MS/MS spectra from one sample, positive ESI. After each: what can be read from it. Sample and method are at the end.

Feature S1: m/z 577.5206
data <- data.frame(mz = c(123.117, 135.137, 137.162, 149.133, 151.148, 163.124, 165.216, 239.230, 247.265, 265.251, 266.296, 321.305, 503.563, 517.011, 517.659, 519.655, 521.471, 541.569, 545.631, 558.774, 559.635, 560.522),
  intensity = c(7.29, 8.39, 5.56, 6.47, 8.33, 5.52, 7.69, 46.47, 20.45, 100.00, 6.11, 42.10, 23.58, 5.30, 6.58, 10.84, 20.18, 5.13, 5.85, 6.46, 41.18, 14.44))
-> Best ion formula, uncertain: C37H69O4+. tR 2925 s.

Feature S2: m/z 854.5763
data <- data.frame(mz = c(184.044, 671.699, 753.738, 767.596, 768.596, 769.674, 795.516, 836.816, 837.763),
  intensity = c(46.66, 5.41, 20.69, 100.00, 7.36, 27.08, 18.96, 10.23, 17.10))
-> Best ion formula, uncertain: C50H81NO8P+. A better scan would help confirm this. Much of the strong signal is not assigned to this ion. tR 2931 s.

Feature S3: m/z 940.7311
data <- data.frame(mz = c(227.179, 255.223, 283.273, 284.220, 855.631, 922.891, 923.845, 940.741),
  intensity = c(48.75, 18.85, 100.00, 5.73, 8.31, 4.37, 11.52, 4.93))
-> Composition C50H102NO14+; not identified further. A better scan would help confirm this. Much of the strong signal is not assigned to this ion. tR 2922 s.

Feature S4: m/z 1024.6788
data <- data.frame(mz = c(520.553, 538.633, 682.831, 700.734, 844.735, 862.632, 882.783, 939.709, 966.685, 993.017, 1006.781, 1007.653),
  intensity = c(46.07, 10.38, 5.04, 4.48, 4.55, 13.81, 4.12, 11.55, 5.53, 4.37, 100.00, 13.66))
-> Best ion formula, uncertain: C52H98NO18+. Another ion of the same compound would help confirm this. Much of the strong signal is not assigned to this ion. tR 2949 s.

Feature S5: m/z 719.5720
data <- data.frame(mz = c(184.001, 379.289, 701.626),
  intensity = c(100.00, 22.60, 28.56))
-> Tentatively the lipid PE O-34:2 (C39H76NO7P, [M+NH4]+). A better scan would help confirm this. tR 2929 s.
Peak formulas, by exact mass: 184.001 = C3H7NO6P+

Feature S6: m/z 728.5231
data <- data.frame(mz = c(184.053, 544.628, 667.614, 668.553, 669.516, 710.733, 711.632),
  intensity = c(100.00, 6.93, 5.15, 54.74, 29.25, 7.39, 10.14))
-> Tentatively the lipid PC 32:3 (C40H74NO8P, [M+H]+). A better scan would help confirm this. tR 2942 s.

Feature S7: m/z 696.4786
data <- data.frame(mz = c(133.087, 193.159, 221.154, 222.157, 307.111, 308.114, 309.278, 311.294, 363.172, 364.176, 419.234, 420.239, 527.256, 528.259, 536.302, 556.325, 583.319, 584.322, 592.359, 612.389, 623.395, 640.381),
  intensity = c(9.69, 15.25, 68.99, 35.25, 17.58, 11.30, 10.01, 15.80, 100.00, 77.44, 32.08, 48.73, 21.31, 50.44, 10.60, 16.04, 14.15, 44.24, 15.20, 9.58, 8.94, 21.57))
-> Low-mass fragments fit 133.087 C6H13O3+. tR 2918 s.

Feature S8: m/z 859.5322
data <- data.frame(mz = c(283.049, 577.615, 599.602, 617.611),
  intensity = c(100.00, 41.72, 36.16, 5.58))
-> C43H81NaO13P+; most likely C43H81O13P as [M+Na]+. No structure assigned. A better scan would help confirm this. tR 2936 s.

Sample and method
Organism or sample type: Homo sapiens
MS platform: LTQ Orbitrap Velos
Treatment: icMERS-CoV infection
Method: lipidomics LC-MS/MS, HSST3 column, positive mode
Material: primary lung fibroblasts
Time: 0 h
Title: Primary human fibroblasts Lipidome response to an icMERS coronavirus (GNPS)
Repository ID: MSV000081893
